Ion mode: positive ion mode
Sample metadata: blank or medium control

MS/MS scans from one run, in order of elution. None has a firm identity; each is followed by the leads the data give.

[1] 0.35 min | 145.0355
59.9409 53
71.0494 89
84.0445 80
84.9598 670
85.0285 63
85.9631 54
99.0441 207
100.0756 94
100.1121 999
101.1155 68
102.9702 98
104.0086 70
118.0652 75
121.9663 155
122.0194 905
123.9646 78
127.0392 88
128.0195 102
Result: By mass alone: 99.0441 C5H7O2+, 85.0285 C4H5O2+, 84.0445 C4H6NO+, 71.0494 C4H7O+.

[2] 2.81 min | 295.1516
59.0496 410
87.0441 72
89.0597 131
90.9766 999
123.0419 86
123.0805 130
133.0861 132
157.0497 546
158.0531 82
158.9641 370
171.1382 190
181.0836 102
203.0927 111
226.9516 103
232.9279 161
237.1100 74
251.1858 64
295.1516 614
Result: Tentative composition C14H24NaO5+. This ion alone may not settle the call.

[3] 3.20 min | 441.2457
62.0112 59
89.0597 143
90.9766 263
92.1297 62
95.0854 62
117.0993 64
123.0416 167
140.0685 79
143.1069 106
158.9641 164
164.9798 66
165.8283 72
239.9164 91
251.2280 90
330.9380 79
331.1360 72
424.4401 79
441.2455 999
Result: By mass alone: 143.1069 C8H15O2+, 95.0854 C7H11+, 89.0597 C4H9O2+. Often a marker: 89.0597 (polyethylene glycol unit); isomers are possible.
